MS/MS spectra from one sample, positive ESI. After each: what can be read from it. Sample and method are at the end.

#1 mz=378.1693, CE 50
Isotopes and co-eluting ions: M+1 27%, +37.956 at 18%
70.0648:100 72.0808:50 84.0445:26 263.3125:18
[M+H]+ of C15H27N3O6S; a weak lead is Glu-Val-Met, CSCCC(NC(=O)C(NC(=O)C(N)CCC(=O)O)C(C)C)C(=O)O or something close to it. This scan alone may not settle the call. Confidence 0.58. RT = 8.0 min.
Candidates for C15H27N3O6S [M+H]+, with the chance of each: Glu-Val-Met, CSCCC(NC(=O)C(NC(=O)C(N)CCC(=O)O)C(C)C)C(=O)O, p=0.58; something else, p=0.42
Assigned peaks: 84.0445 C4H6NO+; 72.0808 C4H10N+; 70.0648 C4H8N+

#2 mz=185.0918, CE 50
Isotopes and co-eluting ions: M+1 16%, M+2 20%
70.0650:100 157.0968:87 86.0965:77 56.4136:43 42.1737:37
Likely formula C8H12N2O3 ([M+H]+, ion C8H13N2O3+). Confidence 0.79. RT = 8.0 min.
Candidates for C8H12N2O3 [M+H]+, with the chance of each: O=C1NC(CO)C(=O)N2CCCC12, p=0.10; something else, p=0.90
Assigned peaks: 157.0968 C7H13N2O2+; 86.0965 C5H12N+; 70.0650 C4H8N+

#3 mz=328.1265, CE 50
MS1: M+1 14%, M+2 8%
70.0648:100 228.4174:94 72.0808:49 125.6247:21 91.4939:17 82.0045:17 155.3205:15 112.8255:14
Likely formula C12H23N3O5 ([M+K]+, ion C12H23KN3O5+). This ion alone may not settle the call. Confidence 0.92. RT = 8.0 min.
Assigned peaks: 72.0808 C4H10N+; 70.0648 C4H8N+

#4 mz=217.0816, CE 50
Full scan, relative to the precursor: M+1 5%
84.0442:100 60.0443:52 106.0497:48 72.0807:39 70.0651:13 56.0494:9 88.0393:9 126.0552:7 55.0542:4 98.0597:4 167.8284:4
[M+H]+ of C8H12N2O5; a weak lead is O=C1CCC(C(=O)NC(CO)C(=O)O)N1 or something close to it. Confidence 0.51. RT = 8.0 min.
Candidates, with the chance of each: O=C1CCC(C(=O)NC(CO)C(=O)O)N1 as [M+H]+, p=0.35; H-glu-ser-oh, NC(CCC(=O)O)C(=O)NC(CO)C(=O)O as [M+H-H2O]+, p=0.09; something else, p=0.56
Assigned peaks: 126.0552 C6H8NO2+; 106.0497 C3H8NO3+; 98.0597 C5H8NO+; 88.0393 C3H6NO2+; 84.0442 C4H6NO+; 72.0807 C4H10N+; 70.0651 C4H8N+; 60.0443 C2H6NO+; 56.0494 C3H6N+; 55.0542 C4H7+

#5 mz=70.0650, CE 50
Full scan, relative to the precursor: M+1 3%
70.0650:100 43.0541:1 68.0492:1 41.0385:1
Ion formula C4H8N+; adduct and structure open. May be an in-source fragment. Confidence 0.99. RT = 8.0 min.
Assigned peaks: 70.0650 C4H8N+ precursor; 43.0541 C3H7+; 41.0385 C3H5+

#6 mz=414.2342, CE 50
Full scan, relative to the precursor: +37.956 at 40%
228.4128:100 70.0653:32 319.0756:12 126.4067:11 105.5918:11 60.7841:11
Ion formula C18H32N5O6+; adduct and structure open. This scan alone may not settle the call. Some main peaks are unassigned, so the spectrum may be mixed. RT = 8.0 min

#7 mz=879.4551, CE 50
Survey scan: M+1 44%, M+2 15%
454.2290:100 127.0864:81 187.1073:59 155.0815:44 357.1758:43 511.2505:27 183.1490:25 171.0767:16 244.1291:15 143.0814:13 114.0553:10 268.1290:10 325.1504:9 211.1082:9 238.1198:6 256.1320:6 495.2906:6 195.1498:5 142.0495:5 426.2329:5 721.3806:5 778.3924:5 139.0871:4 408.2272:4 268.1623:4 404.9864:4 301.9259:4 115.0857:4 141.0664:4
Best ion formula, uncertain: C39H63N10O13+. Confidence 0.68. RT = 8.0 min.
Assigned peaks: 495.2906 C22H43N2O10+; 426.2329 C18H36NO10+; 408.2272 C24H30N3O3+; 325.1504 C14H21N4O5+; 268.1290 C12H18N3O4+; 244.1291 C10H18N3O4+; 211.1082 C10H15N2O3+; 195.1498 C11H19N2O+; 187.1073 C8H15N2O3+; 183.1490 C10H19N2O+; 171.0767 C7H11N2O3+; 155.0815 C7H11N2O2+; 143.0814 C6H11N2O2+; 142.0495 C6H8NO3+; 139.0871 C7H11N2O+; 127.0864 C6H11N2O+; 114.0553 C5H8NO2+

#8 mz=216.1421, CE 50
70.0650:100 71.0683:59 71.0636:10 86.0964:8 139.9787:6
Likely formula C10H18N2O3 ([M+H]+, ion C10H19N2O3+). The selected precursor is its M+1 isotope peak. Confidence 0.92. RT = 8.0 min

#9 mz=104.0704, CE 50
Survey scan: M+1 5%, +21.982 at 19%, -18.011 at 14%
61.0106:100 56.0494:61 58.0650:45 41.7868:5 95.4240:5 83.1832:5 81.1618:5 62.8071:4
Likely formula C4H9NO2 ([M+H]+, ion C4H10NO2+). Confidence 0.84. RT = 8.0 min.
Candidates for C4H9NO2 [M+H]+, with the chance of each: (3-aminooxetan-3-yl)methanol, NC1(CO)COC1, p=0.11; something else, p=0.89
Assigned peaks: 58.0650 C3H8N+; 56.0494 C3H6N+

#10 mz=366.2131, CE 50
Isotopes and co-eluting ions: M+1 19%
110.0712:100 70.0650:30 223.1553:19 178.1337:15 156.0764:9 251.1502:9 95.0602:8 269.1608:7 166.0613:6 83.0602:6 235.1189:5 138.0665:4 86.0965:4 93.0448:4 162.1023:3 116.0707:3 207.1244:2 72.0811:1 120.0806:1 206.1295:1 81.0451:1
[M+H]+ of C17H27N5O4; a weak lead is CCC(C)C(NC(=O)C(Cc1cnc[nH]1)NC(=O)C1CCCN1)C(=O)O or something close to it. Class: Carboxylic acids and derivatives. Confidence 0.51. RT = 8.0 min.
Candidates for C17H27N5O4 [M+H]+, with the chance of each: CC(C)CC(NC(=O)C(Cc1cnc[nH]1)NC(=O)C1CCCN1)C(=O)O, p=0.29; CCC(C)C(NC(=O)C(Cc1cnc[nH]1)NC(=O)C1CCCN1)C(=O)O, p=0.14; something else, p=0.57
Assigned peaks: 269.1608 C12H21N4O3+; 251.1502 C12H19N4O2+; 235.1189 C11H15N4O2+; 223.1553 C11H19N4O+; 178.1337 C10H16N3+; 166.0613 C7H8N3O2+; 156.0764 C6H10N3O2+; 138.0665 C6H8N3O+; 110.0712 C5H8N3+; 95.0602 C5H7N2+; 86.0965 C5H12N+; 83.0602 C4H7N2+; 70.0650 C4H8N+

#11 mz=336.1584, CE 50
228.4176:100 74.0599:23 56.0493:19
Ion formula C13H26N3O5S+; adduct and structure open. This scan alone may not settle the call. Some main peaks are unassigned, so the spectrum may be mixed. The spectrum may be mixed. RT = 8.0 min

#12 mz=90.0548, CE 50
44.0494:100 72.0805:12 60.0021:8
Likely formula C3H7NO2 ([M+H]+, ion C3H8NO2+). Confidence 0.83. RT = 8.0 min.
Candidates for C3H7NO2 [M+H]+, with the chance of each: Alanine, CC(N)C(=O)O, p=0.34; Sarcosine, CNCC(=O)O, p=0.04; beta-Alanine, NCCC(=O)O, p=0.03; something else, p=0.59
Assigned peaks: 44.0494 C2H6N+

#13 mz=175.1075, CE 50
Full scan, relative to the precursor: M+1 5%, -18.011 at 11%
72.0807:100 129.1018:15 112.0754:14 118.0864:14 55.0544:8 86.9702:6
[M+H]+ of C7H14N2O3; a weak lead is Gly-Val, CC(C)C(NC(=O)CN)C(=O)O or something close to it. Class: Carboxylic acids and derivatives. Confidence 0.57. RT = 8.0 min.
Candidates for C7H14N2O3 [M+H]+, with the chance of each: Gly-Val, CC(C)C(NC(=O)CN)C(=O)O, p=0.57; Glycylnorvaline, CCCC(NC(=O)CN)C(=O)O, p=0.04; something else, p=0.39
Assigned peaks: 129.1018 C6H13N2O+; 118.0864 C5H12NO2+; 112.0754 C6H10NO+; 72.0807 C4H10N+; 55.0544 C4H7+

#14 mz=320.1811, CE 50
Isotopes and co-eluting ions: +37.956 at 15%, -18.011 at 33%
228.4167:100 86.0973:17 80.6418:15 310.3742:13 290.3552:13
Ion formula C13H26N3O6+; adduct and structure open. This scan alone may not settle the call. Some main peaks are unassigned, so the spectrum may be mixed. RT = 8.0 min

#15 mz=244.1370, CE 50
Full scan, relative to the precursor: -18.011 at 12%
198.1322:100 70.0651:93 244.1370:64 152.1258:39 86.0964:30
Ion formula C11H19N2O4+; adduct and structure open. The selected precursor is its M+1 isotope peak. RT = 8.0 min

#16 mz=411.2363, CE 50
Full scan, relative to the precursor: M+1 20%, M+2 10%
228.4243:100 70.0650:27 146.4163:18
Ion formula C18H36KN4O4+; adduct and structure open. This ion alone may not settle the call. Some main peaks are unassigned, so the spectrum may be mixed. RT = 8.0 min

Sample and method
Sample origin: Escherichia coli
MS platform: Thermo Orbitrap Exploris 240
Time: 4 h
Strain: clinical isolate
Material: culture supernatant
Dose: 4x MIC
Data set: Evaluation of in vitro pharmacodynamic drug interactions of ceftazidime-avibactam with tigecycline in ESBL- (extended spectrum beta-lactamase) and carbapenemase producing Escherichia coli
